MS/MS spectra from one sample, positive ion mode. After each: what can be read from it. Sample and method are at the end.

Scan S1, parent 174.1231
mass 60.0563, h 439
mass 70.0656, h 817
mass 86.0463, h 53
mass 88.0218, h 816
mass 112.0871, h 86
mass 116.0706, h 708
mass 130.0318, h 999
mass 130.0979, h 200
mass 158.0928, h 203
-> C7H16N3O2+; most likely C7H15N3O2 as [M+H]+. No structure assigned. Confidence 0.76. RT 731 s. Energy setting: 35.
Chance of each structure for C7H15N3O2 [M+H]+: NIO, CC(=N)NCCCC(N)C(=O)O, p=24% | not listed, p=76%
Assigned peaks: 158.0928 = C6H12N3O2+ (loss of CH4) | 130.0979 = C5H12N3O+ (loss of C2H4O) | 116.0706 = C5H10NO2+ (loss of C2H6N2) | 112.0871 = C5H10N3+ (loss of C2H6O2) | 70.0656 = C4H8N+

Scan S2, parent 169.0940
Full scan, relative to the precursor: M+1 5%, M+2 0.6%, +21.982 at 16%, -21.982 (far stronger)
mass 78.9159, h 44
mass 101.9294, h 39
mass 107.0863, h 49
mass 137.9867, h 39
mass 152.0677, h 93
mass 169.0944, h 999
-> The ion is C6H14N2NaO2+. A better scan would help confirm this. RT 735 s. Energy setting: 35.

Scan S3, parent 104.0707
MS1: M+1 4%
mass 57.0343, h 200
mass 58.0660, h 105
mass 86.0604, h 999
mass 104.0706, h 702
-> Tentatively 3-aminoisobutanoic acid, CC(CN)C(=O)O (C4H9NO2, [M+H]+). Confidence 0.62. RT 741 s. Energy setting: 35.
Chance of each structure for C4H9NO2 [M+H]+: 3-aminoisobutanoic acid, CC(CN)C(=O)O, p=62% | not listed, p=38%
Assigned peaks: 104.0706 = C4H10NO2+ precursor | 86.0604 = C4H8NO+ (loss of H2O) | 58.0660 = C3H8N+ (loss of CH2O2) | 57.0343 = C3H5O+ (loss of CH5NO)

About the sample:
Source: Mus musculus
Instrument: Thermo Q Exactive Orbitrap
Study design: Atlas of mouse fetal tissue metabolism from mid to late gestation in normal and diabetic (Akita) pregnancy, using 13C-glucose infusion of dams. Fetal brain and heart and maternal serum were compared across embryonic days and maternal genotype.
This injection: material: maternal serum; treatment: 13C-glucose infusion of dam for 3 hours; time: embryonic day 15; health: normal pregnancy (euglycemic); genotype: wild type dam
Project: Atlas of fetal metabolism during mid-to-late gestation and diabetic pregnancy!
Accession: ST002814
